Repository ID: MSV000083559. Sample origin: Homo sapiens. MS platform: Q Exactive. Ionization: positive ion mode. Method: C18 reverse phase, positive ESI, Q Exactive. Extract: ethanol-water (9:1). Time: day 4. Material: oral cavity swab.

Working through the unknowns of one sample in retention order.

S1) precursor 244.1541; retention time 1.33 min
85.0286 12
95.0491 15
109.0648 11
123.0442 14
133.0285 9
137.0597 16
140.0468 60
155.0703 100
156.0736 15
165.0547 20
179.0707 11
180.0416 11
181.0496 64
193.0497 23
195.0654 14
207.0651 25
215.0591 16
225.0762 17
C12H22NO4+; most likely C12H18O4 as [M+NH4]+. No structure assigned. Some main peaks are unassigned, so the spectrum may be mixed.

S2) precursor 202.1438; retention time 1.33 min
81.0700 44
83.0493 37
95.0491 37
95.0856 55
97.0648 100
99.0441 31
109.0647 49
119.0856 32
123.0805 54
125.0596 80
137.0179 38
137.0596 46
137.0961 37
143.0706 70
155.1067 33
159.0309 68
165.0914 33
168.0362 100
C10H20NO3+; most likely C10H16O3 as [M+NH4]+. No structure assigned. (p = 0.80).
Peak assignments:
81.0700 = C6H9+
83.0493 = C5H7O+
95.0491 = C6H7O+
95.0856 = C7H11+
97.0648 = C6H9O+
99.0441 = C5H7O2+
109.0647 = C7H9O+ loss of C3H11NO2
119.0856 = C9H11+ loss of CH9NO3
123.0805 = C8H11O+ loss of C2H9NO2
125.0596 = C7H9O2+ loss of C3H11NO
137.0961 = C9H13O+ loss of CH7NO2
143.0706 = C7H11O3+ loss of C3H9N
155.1067 = C9H15O2+ loss of CH5NO

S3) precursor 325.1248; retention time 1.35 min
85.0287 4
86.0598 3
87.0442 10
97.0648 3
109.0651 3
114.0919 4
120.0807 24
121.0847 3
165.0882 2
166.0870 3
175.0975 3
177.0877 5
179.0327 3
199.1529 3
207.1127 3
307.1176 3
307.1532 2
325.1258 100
Low-mass fragments fit 120.0807 C8H10N+, 114.0919 C6H12NO+, 109.0651 C7H9O+, 87.0442 C4H7O2+, 86.0598 C4H8NO+, 85.0287 C4H5O2+. No confident formula. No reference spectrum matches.

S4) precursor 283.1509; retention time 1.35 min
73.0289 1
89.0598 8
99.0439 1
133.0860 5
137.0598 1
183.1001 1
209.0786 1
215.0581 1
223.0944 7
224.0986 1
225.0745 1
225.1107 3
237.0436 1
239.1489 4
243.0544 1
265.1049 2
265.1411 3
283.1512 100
Ion formula probably C13H24NaO5+. This scan alone may not settle the call. (p = 0.85).
Peak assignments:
73.0289 = C3H5O2+
89.0598 = C4H9O2+
99.0439 = C5H7O2+
133.0860 = C6H13O3+
137.0598 = C8H9O2+
183.1001 = C8H16NaO3+
209.0786 = C9H14NaO4+ loss of C4H10O
223.0944 = C10H16NaO4+ loss of C3H8O
225.0745 = C9H14NaO5+ loss of C4H10
225.1107 = C10H18NaO4+ loss of C3H6O
265.1411 = C13H22NaO4+ loss of H2O
283.1512 = precursor

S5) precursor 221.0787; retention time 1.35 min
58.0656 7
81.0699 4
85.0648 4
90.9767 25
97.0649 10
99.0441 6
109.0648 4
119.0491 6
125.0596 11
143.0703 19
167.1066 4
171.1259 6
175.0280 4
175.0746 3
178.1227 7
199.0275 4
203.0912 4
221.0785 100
C10H14NaO4+; most likely C10H14O4 as [M+Na]+. No structure assigned. This scan alone may not settle the call. (p = 0.70).
Peak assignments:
81.0699 = C6H9+
85.0648 = C5H9O+
97.0649 = C6H9O+
99.0441 = C5H7O2+
109.0648 = C7H9O+
119.0491 = C8H7O+
125.0596 = C7H9O2+ loss of C3H5NaO2
143.0703 = C7H11O3+ loss of C3H3NaO
221.0785 = precursor
Possible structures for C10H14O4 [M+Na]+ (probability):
Guaifenesin, COc1ccccc1OCC(O)CO: 14%
not listed: 86%

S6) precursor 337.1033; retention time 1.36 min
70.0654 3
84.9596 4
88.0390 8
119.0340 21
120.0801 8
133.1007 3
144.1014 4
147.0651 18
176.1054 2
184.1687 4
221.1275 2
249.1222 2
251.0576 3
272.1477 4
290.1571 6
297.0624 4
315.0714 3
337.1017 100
Low-mass fragments fit 133.1007 C10H13+, 120.0801 C8H10N+, 88.0390 C3H6NO2+, 70.0654 C4H8N+. Tentative formulas, best first: C15H17N2O7+ (score 0.28, explains 68%). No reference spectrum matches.

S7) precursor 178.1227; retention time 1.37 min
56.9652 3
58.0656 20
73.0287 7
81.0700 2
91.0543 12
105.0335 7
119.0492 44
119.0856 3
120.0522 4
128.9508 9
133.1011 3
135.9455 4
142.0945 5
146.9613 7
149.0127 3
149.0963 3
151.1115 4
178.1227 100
C11H16NO+; most likely C11H16NO as [M]+. No structure assigned. (p = 0.81).
Peak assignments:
58.0656 = C3H8N+
81.0700 = C6H9+ loss of C5H7NO
91.0543 = C7H7+ loss of C4H9NO
105.0335 = C7H5O+ loss of C4H11N
119.0492 = C8H7O+ loss of C3H9N
119.0856 = C9H11+ loss of C2H5NO
133.1011 = C10H13+ loss of CH3NO
149.0963 = C10H13O+ loss of CH3N
151.1115 = C10H15O+ loss of HCN
178.1227 = precursor
Possible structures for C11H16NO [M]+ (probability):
trimethyl(phenacyl)azanium, C[N+](C)(C)CC(=O)c1ccccc1: 51%
not listed: 49%

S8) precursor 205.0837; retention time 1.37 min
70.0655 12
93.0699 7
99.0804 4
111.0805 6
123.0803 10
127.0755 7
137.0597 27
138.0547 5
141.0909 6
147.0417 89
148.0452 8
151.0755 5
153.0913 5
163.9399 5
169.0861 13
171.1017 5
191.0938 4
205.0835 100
Low-mass fragments fit 93.0699 C7H9+, 70.0655 C4H8N+. No confident formula. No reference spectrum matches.

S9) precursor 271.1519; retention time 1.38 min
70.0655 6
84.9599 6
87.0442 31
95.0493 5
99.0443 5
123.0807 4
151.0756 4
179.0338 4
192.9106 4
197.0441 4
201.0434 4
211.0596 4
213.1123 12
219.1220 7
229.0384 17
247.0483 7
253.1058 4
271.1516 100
Low-mass fragments fit 87.0442 C4H7O2+, 70.0655 C4H8N+. No confident formula. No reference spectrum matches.

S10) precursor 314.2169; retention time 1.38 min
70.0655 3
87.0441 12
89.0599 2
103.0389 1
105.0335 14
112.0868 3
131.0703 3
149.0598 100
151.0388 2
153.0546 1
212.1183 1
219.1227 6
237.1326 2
Ion formula probably C13H32NO7+. This scan alone may not settle the call. (p = 0.68).
Peak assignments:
87.0441 = C4H7O2+
105.0335 = C7H5O+
149.0598 = C9H9O2+
219.1227 = C10H19O5+ loss of C3H13NO2
Possible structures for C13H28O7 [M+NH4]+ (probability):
hexaethylene glycol monomethyl ether, COCCOCCOCCOCCOCCOCCO: 29%
not listed: 71%

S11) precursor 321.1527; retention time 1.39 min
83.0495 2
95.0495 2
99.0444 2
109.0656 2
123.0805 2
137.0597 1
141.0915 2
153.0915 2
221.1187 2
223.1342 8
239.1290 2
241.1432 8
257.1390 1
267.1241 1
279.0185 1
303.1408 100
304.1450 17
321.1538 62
Tentative formulas, best first: C18H25O3S+ (score 0.10, explains 70%). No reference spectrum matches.

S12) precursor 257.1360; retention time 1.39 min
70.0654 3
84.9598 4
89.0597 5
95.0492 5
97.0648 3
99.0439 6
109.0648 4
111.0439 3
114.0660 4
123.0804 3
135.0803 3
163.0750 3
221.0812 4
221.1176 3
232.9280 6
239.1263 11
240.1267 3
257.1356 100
Neutral losses: H2O to 239.1263. Low-mass fragments fit 114.0660 C4H8N3O+, 89.0597 C4H9O2+, 70.0654 C4H8N+. No confident formula. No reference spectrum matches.

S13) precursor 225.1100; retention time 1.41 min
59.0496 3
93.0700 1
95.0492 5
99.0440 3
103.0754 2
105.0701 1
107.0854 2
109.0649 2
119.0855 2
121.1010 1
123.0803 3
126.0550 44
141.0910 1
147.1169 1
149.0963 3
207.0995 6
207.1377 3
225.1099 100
Ion formula probably C10H18NaO4+. This scan alone may not settle the call.

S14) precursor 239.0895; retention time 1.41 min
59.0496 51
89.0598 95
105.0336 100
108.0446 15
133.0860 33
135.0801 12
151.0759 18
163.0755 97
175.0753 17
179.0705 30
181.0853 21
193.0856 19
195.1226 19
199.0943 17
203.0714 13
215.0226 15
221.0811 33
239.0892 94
Ion formula probably C10H16NaO5+. Another ion of the same compound would help confirm this. (p = 0.89).
Peak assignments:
59.0496 = C3H7O+
89.0598 = C4H9O2+
105.0336 = C7H5O+
133.0860 = C6H13O3+
135.0801 = C9H11O+
151.0759 = C9H11O2+ loss of CH5NaO3
163.0755 = C10H11O2+ loss of H5NaO3
179.0705 = C10H11O3+ loss of H5NaO2
181.0853 = C10H13O3+ loss of H3NaO2
239.0892 = precursor

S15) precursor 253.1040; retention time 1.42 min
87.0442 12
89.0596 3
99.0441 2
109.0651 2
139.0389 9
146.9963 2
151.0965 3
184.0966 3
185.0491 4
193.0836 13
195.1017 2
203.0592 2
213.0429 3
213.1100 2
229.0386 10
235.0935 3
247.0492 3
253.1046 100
C11H18NaO5+; most likely C11H18O5 as [M+Na]+. No structure assigned. This scan alone may not settle the call. (p = 0.89).
Peak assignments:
87.0442 = C4H7O2+
89.0596 = C4H9O2+
99.0441 = C5H7O2+
109.0651 = C7H9O+
139.0389 = C7H7O3+
151.0965 = C6H15O4+
193.0836 = C9H14NaO3+ loss of C2H4O2
195.1017 = C11H15O3+ loss of H3NaO2
235.0935 = C11H16NaO4+ loss of H2O
253.1046 = precursor

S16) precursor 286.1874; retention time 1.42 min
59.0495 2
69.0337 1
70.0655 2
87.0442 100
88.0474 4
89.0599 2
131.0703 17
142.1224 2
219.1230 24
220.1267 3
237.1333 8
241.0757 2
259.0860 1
Ion formula probably C11H28NO7+. This scan alone may not settle the call. (p = 0.65).
Peak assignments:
87.0442 = C4H7O2+
131.0703 = C6H11O3+
219.1230 = C10H19O5+ loss of CH9NO2
237.1333 = C10H21O6+ loss of CH7NO
Possible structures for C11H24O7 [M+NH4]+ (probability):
COC(O)COCCOCCOCCOCCO: 10%
not listed: 90%

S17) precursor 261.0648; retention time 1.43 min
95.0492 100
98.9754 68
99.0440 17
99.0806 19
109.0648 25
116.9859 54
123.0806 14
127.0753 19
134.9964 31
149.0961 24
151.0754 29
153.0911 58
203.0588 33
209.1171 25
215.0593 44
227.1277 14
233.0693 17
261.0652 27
Reads as calcium adduct ion (CaC9H17O6+). (p = 0.55)

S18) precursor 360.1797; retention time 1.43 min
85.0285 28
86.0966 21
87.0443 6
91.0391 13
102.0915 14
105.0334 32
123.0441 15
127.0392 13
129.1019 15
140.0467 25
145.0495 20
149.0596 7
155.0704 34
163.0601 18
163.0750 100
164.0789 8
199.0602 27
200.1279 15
Ion formula probably C20H26NO5+. (p = 0.59).
Peak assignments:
85.0285 = C4H5O2+
86.0966 = C5H12N+
87.0443 = C4H7O2+
91.0391 = C3H7O3+
102.0915 = C5H12NO+
105.0334 = C7H5O+
123.0441 = C7H7O2+
127.0392 = C6H7O3+
140.0467 = C7H8O3+•
145.0495 = C6H9O4+
149.0596 = C9H9O2+
155.0704 = C8H11O3+
163.0601 = C6H11O5+
163.0750 = C10H11O2+
199.0602 = C9H11O5+
200.1279 = C10H18NO3+
Possible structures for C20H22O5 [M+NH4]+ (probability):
Di(propylene glycol) dibenzoate, CC(COCC(C)OC(=O)c1ccccc1)OC(=O)c1ccccc1: 15%
not listed: 85%

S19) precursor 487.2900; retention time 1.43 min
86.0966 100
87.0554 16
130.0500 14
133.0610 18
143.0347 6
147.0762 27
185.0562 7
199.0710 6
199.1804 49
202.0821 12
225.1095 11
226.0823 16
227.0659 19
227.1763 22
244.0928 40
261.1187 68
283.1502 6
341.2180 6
Low-mass fragments fit 147.0762 C5H11N2O3+, 130.0500 C5H8NO3+, 87.0554 C3H7N2O+, 86.0966 C5H12N+. No confident formula. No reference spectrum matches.

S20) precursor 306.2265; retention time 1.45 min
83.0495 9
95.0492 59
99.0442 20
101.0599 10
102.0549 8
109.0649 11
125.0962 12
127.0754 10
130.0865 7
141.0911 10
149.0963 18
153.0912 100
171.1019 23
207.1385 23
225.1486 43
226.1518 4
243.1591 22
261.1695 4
Ion formula probably C15H32NO5+. (p = 0.69).
Peak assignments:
83.0495 = C5H7O+
95.0492 = C6H7O+
99.0442 = C5H7O2+
101.0599 = C5H9O2+
109.0649 = C7H9O+
125.0962 = C8H13O+
127.0754 = C7H11O2+
141.0911 = C8H13O2+
149.0963 = C10H13O+
153.0912 = C9H13O2+
207.1385 = C13H19O2+ loss of C2H13NO3
225.1486 = C13H21O3+ loss of C2H11NO2
243.1591 = C13H23O4+ loss of C2H9NO
261.1695 = C13H25O5+ loss of C2H7N

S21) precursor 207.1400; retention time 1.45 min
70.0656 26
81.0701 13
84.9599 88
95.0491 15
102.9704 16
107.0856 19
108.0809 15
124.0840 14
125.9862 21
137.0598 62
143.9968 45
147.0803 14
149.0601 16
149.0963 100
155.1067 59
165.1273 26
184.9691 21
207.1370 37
Low-mass fragments fit 107.0856 C8H11+, 81.0701 C6H9+. No confident formula. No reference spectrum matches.

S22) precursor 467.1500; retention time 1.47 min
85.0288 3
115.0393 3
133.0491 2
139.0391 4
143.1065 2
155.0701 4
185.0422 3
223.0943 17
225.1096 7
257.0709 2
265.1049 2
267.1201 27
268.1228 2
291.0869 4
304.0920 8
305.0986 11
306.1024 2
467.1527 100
Ion formula probably C20H28NaO11+. This scan alone may not settle the call. (p = 0.76).
Peak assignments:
85.0288 = C4H5O2+
115.0393 = C5H7O3+
133.0491 = C5H9O4+
139.0391 = C7H7O3+
143.1065 = C8H15O2+
155.0701 = C8H11O3+
185.0422 = C6H10NaO5+
223.0943 = C10H16NaO4+
225.1096 = C10H18NaO4+
265.1049 = C12H18NaO5+
267.1201 = C12H20NaO5+
291.0869 = C15H15O6+
304.0920 = C14H17NaO6+•
305.0986 = C14H18NaO6+
467.1527 = precursor
Possible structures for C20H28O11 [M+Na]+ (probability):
C=CC1C(OC2OC(CO)C(O)C(O)C2O)OC=C(C(=O)OC)C1C=CCC(=O)OC: 10%
not listed: 90%

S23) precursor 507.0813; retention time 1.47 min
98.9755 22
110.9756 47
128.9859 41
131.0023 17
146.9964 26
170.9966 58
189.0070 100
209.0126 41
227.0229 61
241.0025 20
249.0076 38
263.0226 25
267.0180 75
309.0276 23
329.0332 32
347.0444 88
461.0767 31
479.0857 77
Likely metal adduct ion. (p = 0.75)

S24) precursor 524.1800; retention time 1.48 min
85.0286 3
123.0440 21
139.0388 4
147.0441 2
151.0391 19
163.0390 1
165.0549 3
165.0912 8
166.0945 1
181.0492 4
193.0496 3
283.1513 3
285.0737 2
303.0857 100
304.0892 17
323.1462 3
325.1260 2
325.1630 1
C24H30NO12+; most likely C24H26O12 as [M+NH4]+. No structure assigned. (p = 0.89).
Peak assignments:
123.0440 = C7H7O2+
139.0388 = C7H7O3+
151.0391 = C8H7O3+
165.0912 = C10H13O2+
181.0492 = C9H9O4+
303.0857 = C16H15O6+

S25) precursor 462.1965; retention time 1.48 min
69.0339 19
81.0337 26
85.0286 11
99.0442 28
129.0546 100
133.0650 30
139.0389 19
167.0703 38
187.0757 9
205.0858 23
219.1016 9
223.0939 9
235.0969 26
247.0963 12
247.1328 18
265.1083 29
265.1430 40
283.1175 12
C20H32NO11+; most likely C20H28O11 as [M+NH4]+. No structure assigned. (p = 0.79).
Peak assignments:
69.0339 = C4H5O+
81.0337 = C5H5O+
85.0286 = C4H5O2+
99.0442 = C5H7O2+
129.0546 = C6H9O3+
133.0650 = C9H9O+
139.0389 = C7H7O3+
167.0703 = C9H11O3+
187.0757 = C12H11O2+
205.0858 = C12H13O3+
219.1016 = C13H15O3+
235.0969 = C13H15O4+
247.0963 = C14H15O4+
247.1328 = C15H19O3+
265.1083 = C14H17O5+
265.1430 = C15H21O4+
283.1175 = C14H19O6+
